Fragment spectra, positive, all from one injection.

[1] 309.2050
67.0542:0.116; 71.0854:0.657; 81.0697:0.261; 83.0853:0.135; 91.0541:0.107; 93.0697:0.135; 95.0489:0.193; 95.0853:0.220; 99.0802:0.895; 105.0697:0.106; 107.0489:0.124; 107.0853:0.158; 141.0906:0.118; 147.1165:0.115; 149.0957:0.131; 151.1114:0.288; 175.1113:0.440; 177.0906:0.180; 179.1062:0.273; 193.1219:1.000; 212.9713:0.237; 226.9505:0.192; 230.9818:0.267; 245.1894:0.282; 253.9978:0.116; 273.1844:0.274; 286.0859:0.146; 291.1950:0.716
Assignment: A weak lead: FA 18:4;O2, C18H28O4, [M+H]+. (p = 0.66). Eluted at 6.0 min.
Annotated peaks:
  67.0542 C5H7+
  71.0854 C5H11+
  81.0697 C6H9+
  83.0853 C6H11+
  91.0541 C7H7+
  93.0697 C7H9+
  95.0489 C6H7O+
  95.0853 C7H11+
  99.0802 C6H11O+
  105.0697 C8H9+
  107.0489 C7H7O+
  107.0853 C8H11+
  141.0906 C8H13O2+ (C10H16O2 lost)
  147.1165 C11H15+ (C7H14O4 lost)
  149.0957 C10H13O+ (C8H16O3 lost)
  151.1114 C10H15O+ (C8H14O3 lost)
  175.1113 C12H15O+ (C6H14O3 lost)
  177.0906 C11H13O2+ (C7H16O2 lost)
  179.1062 C11H15O2+ (C7H14O2 lost)
  193.1219 C12H17O2+ (C6H12O2 lost)
  245.1894 C17H25O+ (CH2O2 + H2O lost)
  273.1844 C18H25O2+ (2 H2O lost)
  291.1950 C18H27O3+ (H2O lost)

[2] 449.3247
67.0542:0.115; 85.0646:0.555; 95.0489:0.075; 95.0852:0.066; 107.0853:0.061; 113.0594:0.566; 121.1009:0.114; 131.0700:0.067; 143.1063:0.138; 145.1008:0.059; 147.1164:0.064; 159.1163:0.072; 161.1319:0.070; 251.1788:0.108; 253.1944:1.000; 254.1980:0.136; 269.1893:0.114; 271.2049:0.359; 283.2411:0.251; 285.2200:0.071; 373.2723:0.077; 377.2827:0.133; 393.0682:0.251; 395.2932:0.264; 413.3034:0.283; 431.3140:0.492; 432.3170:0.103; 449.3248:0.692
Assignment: Tentative composition C27H45O5+. (p = 0.59). Eluted at 6.1 min.
Annotated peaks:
  67.0542 C5H7+
  85.0646 C5H9O+
  95.0489 C6H7O+
  95.0852 C7H11+
  107.0853 C8H11+
  113.0594 C6H9O2+
  121.1009 C9H13+
  131.0700 C6H11O3+
  143.1063 C8H15O2+
  145.1008 C11H13+
  147.1164 C11H15+
  159.1163 C12H15+
  161.1319 C12H17+
  271.2049 C19H27O+ (C8H18O4 lost)
  283.2411 C21H31+ (C6H14O5 lost)
  285.2200 C20H29O+ (C7H16O4 lost)
  373.2723 C24H37O3+ (C3H8O2 lost)
  377.2827 C27H37O+ (H8O4 lost)
  395.2932 C27H39O2+ (3 H2O lost)
  413.3034 C27H41O3+ (2 H2O lost)
  431.3140 C27H43O4+ (H2O lost)
  449.3248 C27H45O5+ precursor

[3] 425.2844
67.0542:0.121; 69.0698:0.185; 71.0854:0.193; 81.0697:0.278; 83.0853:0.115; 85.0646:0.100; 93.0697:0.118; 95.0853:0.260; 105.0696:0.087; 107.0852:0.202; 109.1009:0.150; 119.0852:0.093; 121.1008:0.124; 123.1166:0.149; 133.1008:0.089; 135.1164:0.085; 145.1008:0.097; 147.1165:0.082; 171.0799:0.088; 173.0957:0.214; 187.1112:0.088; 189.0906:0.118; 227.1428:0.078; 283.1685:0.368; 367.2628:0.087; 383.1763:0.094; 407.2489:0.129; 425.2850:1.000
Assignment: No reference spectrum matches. Formula: undetermined. Fragments with one fitting formula: 147.1165 C11H15+, 145.1008 C11H13+, 135.1164 C10H15+, 133.1008 C10H13+, 123.1166 C9H15+, 121.1008 C9H13+, 119.0852 C9H11+, 109.1009 C8H13+, 107.0852 C8H11+, 105.0696 C8H9+, 95.0853 C7H11+, 93.0697 C7H9+, 85.0646 C5H9O+, 83.0853 C6H11+, 81.0697 C6H9+, 71.0854 C5H11+, 69.0698 C5H9+, 67.0542 C5H7+. Eluted at 6.0 min.

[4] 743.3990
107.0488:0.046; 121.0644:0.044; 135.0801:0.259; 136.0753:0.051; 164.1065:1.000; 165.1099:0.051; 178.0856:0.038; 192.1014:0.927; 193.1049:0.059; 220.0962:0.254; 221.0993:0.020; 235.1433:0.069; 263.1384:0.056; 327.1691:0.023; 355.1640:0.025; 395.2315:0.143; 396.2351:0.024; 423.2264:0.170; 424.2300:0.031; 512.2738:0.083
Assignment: Tentative composition C42H55N4O8+. (p = 0.78). Eluted at 6.0 min.
Annotated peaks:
  107.0488 C7H7O+
  121.0644 C8H9O+
  135.0801 C9H11O+
  136.0753 C8H10NO+
  164.1065 C10H14NO+
  192.1014 C11H14NO2+
  220.0962 C12H14NO3+
  235.1433 C13H19N2O2+
  263.1384 C14H19N2O3+
  395.2315 C24H31N2O3+
  423.2264 C25H31N2O4+
  512.2738 C28H38N3O6+

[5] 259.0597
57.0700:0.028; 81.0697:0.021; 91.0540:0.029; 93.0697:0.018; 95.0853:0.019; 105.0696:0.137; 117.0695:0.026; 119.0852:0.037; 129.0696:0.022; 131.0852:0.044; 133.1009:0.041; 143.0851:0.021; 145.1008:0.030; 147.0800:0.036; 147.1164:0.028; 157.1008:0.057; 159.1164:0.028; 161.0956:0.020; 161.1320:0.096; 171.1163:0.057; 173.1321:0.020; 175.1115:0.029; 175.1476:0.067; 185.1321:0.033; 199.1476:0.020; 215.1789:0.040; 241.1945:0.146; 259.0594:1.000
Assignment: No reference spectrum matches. Formula: undetermined. Fragments with one fitting formula: 129.0696 C10H9+, 117.0695 C9H9+, 105.0696 C8H9+, 91.0540 C7H7+, 57.0700 C4H9+. Possible markers: 91.0540 (benzyl or tropylium). Eluted at 6.1 min.

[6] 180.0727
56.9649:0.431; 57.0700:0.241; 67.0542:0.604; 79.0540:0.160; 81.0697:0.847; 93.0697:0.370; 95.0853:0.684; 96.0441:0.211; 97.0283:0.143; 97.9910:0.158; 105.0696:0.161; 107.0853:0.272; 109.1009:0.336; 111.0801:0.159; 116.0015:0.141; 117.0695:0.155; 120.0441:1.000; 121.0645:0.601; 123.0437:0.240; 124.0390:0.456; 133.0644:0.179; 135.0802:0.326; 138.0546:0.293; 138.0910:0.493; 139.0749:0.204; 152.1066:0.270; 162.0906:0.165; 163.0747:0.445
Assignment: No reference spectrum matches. Formula: undetermined. Fragments with one fitting formula: 117.0695 C9H9+, 107.0853 C8H11+, 105.0696 C8H9+, 97.0283 C5H5O2+, 96.0441 C5H6NO+, 57.0700 C4H9+. Eluted at 6.0 min.

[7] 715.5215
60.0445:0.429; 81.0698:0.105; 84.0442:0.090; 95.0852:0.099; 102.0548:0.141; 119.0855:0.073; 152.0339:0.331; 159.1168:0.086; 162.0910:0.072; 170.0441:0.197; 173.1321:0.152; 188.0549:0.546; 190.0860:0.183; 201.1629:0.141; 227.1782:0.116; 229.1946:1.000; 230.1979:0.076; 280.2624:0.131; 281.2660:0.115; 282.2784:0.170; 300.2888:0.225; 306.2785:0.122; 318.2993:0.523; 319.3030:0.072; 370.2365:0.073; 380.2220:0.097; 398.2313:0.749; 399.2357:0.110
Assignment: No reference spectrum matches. Formula candidates: C42H71N2O7+ 0.13. Fragments with one fitting formula: 173.1321 C13H17+, 159.1168 C12H15+, 119.0855 C9H11+, 102.0548 C4H8NO2+, 95.0852 C7H11+, 84.0442 C4H6NO+, 81.0698 C6H9+, 60.0445 C2H6NO+. Eluted at 6.0 min.

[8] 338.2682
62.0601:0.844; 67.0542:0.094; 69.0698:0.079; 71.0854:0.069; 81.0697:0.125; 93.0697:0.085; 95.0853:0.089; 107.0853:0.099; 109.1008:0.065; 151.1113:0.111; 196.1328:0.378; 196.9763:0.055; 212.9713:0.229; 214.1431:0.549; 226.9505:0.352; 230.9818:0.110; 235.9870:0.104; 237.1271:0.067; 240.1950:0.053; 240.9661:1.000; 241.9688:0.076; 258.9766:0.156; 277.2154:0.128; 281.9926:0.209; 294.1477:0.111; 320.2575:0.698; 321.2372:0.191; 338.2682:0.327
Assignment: Ion formula C20H36NO3+; adduct and structure open. A better scan would help confirm this. (p = 0.97). Eluted at 6.0 min.
Annotated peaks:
  62.0601 C2H8NO+
  67.0542 C5H7+
  69.0698 C5H9+
  71.0854 C5H11+
  81.0697 C6H9+
  93.0697 C7H9+
  95.0853 C7H11+
  107.0853 C8H11+
  109.1008 C8H13+
  151.1113 C10H15O+ (C10H21NO2 lost)
  196.1328 C11H18NO2+ (C9H18O lost)
  214.1431 C11H20NO3+ (C9H16 lost)
  240.1950 C14H26NO2+ (C6H10O lost)
  277.2154 C18H29O2+ (C2H7NO lost)
  320.2575 C20H34NO2+ (H2O lost)
  338.2682 C20H36NO3+ precursor

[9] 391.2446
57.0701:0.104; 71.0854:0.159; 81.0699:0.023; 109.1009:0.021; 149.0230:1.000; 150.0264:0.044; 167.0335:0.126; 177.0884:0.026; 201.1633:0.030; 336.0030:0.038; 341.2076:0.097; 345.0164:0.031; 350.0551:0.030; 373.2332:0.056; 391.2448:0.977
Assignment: C21H36NaO5+; most likely C21H36O5 as [M+Na]+. No structure assigned. A better scan would help confirm this. (p = 0.77). Eluted at 6.0 min.
Annotated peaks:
  57.0701 C4H9+
  71.0854 C5H11+
  149.0230 C8H5O3+
  167.0335 C8H7O4+
  373.2332 C21H34NaO4+ (H2O lost)
  391.2448 C21H36NaO5+ precursor

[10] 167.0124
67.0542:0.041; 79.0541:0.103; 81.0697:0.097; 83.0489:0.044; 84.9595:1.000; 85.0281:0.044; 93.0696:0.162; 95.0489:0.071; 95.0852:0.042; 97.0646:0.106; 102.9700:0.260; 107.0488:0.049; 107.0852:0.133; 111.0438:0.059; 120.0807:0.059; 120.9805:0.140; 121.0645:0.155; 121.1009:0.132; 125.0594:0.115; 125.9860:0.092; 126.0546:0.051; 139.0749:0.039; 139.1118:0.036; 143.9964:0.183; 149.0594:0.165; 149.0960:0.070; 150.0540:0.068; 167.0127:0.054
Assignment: Tentative composition C11H3O2+. Possibly formed in the source. Eluted at 6.0 min.

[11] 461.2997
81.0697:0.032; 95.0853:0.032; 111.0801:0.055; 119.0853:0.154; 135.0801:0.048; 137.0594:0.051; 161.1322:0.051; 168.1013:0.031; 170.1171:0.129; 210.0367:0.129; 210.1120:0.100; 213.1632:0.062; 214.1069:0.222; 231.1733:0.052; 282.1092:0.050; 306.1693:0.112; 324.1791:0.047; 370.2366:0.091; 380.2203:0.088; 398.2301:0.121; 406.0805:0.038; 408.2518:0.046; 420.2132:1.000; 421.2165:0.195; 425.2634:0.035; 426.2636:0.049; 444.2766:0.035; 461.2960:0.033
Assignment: Tentative composition C26H41N2O5+. This spectrum alone may not be enough to confirm it. Much of the strong signal is not assigned to this ion. Eluted at 6.0 min.

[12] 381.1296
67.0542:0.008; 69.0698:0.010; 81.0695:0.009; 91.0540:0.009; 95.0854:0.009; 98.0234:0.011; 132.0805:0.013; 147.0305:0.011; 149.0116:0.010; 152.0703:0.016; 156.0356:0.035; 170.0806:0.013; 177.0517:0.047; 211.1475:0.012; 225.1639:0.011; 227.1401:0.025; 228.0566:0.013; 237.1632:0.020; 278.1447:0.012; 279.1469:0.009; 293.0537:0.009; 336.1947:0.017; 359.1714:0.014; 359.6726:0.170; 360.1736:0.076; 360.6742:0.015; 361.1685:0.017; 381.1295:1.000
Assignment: C20H22NaO6+; most likely C20H22O6 as [M+Na]+. No structure assigned. Eluted at 6.0 min.

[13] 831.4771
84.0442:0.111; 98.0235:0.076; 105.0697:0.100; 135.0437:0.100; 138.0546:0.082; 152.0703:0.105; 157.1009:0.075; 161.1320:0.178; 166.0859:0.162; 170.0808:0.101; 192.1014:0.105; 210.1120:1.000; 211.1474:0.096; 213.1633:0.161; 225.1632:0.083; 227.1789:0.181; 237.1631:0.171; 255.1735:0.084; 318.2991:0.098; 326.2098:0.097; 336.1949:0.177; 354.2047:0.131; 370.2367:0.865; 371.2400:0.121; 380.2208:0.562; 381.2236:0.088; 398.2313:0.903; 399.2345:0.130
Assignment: Tentative composition C48H67N2O10+. (p = 0.60). Eluted at 6.0 min.
Annotated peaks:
  84.0442 C4H6NO+
  98.0235 C4H4NO2+
  105.0697 C8H9+
  135.0437 C8H7O2+
  138.0546 C7H8NO2+
  152.0703 C8H10NO2+
  157.1009 C12H13+
  161.1320 C12H17+
  166.0859 C9H12NO2+
  170.0808 C8H12NO3+
  192.1014 C11H14NO2+
  210.1120 C11H16NO3+
  211.1474 C16H19+
  213.1633 C16H21+
  225.1632 C17H21+
  227.1789 C17H23+
  237.1631 C18H21+
  255.1735 C18H23O+
  318.2991 C18H40NO3+
  326.2098 C21H28NO2+
  336.1949 C22H26NO2+
  354.2047 C22H28NO3+
  370.2367 C23H32NO3+
  380.2208 C24H30NO3+
  398.2313 C24H32NO4+

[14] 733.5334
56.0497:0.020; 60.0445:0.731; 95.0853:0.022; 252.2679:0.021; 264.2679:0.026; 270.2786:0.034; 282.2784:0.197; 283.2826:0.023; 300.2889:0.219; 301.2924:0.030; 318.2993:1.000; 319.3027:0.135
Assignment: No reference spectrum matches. Formula candidates: C42H73N2O8+ 0.30. Fragments with one fitting formula: 60.0445 C2H6NO+. Eluted at 5.9 min.

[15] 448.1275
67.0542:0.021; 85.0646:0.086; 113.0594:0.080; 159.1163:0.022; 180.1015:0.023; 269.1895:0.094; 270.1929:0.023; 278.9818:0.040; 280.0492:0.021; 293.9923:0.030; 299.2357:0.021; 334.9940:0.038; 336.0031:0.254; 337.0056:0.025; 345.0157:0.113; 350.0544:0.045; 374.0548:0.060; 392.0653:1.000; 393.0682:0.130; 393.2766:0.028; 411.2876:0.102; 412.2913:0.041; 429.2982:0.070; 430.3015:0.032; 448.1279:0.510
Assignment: Likely metal adduct ion. (p = 0.50). Eluted at 5.9 min.

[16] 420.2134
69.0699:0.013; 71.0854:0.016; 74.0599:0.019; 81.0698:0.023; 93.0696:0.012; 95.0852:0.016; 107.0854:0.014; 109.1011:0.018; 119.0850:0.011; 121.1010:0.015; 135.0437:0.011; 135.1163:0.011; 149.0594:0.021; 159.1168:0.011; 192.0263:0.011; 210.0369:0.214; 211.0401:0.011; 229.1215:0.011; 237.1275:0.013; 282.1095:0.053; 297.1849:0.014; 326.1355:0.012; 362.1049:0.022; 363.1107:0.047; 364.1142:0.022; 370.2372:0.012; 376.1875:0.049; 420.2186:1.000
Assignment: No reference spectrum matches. Formula: undetermined. Fragments with one fitting formula: 159.1168 C12H15+, 135.1163 C10H15+, 121.1010 C9H13+, 109.1011 C8H13+, 107.0854 C8H11+, 95.0852 C7H11+, 93.0696 C7H9+, 81.0698 C6H9+, 74.0599 C3H8NO+, 71.0854 C5H11+, 69.0699 C5H9+. Eluted at 6.0 min.

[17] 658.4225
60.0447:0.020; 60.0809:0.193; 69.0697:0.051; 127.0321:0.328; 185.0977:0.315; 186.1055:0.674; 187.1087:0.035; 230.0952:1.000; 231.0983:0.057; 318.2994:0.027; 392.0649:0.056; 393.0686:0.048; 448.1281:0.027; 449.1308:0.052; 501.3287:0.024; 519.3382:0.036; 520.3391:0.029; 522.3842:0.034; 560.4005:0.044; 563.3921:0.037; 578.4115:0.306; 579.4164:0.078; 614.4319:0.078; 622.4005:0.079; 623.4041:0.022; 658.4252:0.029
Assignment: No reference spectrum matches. Formula: undetermined. Fragments with one fitting formula: 69.0697 C5H9+, 60.0809 C3H10N+. Eluted at 6.0 min.

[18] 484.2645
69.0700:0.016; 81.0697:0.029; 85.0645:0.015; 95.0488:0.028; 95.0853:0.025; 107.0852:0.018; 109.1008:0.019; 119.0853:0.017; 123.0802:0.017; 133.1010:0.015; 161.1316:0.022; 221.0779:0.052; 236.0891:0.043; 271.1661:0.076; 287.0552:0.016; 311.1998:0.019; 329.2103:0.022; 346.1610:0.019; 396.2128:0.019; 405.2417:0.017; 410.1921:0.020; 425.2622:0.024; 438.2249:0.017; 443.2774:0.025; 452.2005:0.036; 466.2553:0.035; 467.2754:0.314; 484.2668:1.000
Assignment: Tentative composition C26H39NNaO6+. A better scan would help confirm this. Eluted at 6.0 min.

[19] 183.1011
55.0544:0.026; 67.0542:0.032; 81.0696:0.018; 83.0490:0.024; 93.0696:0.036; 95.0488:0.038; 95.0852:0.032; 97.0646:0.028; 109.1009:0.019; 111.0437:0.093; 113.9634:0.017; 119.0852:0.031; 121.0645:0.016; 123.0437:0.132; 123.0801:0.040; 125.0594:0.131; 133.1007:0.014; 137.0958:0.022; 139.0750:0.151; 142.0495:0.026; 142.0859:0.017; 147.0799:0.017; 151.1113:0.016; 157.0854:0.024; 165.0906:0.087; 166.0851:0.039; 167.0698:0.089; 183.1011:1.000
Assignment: C10H15O3+; most likely C10H14O3 as [M+H]+. No structure assigned. (p = 0.86). Eluted at 6.1 min.
Annotated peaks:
  55.0544 C4H7+ (C6H8O3 lost)
  67.0542 C5H7+ (C5H8O3 lost)
  81.0696 C6H9+ (C4H6O3 lost)
  83.0490 C5H7O+ (C5H8O2 lost)
  93.0696 C7H9+ (C3H6O3 lost)
  95.0488 C6H7O+ (C4H8O2 lost)
  95.0852 C7H11+ (C3H4O3 lost)
  97.0646 C6H9O+ (C4H6O2 lost)
  109.1009 C8H13+ (C2H2O3 lost)
  111.0437 C6H7O2+ (C4H8O lost)
  119.0852 C9H11+ (CH2O2 + H2O lost)
  121.0645 C8H9O+ (C2H6O2 lost)
  123.0437 C7H7O2+ (C3H8O lost)
  123.0801 C8H11O+ (C2H4O2 lost)
  125.0594 C7H9O2+ (C3H6O lost)
  137.0958 C9H13O+ (CH2O2 lost)
  139.0750 C8H11O2+ (C2H4O lost)
  147.0799 C10H11O+ (2 H2O lost)
  157.0854 C8H13O3+ (C2H2 lost)
  165.0906 C10H13O2+ (H2O lost)
  167.0698 C9H11O3+ (CH4 lost)
  183.1011 C10H15O3+ precursor

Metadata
Organism: Alternaria
Acquired on: Q Exactive
Study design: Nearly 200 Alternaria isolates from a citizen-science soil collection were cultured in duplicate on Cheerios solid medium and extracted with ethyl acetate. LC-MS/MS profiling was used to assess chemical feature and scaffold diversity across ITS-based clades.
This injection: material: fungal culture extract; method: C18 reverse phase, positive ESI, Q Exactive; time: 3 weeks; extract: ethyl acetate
Data set: Chemical and Genetic Fungal Diversity
Repository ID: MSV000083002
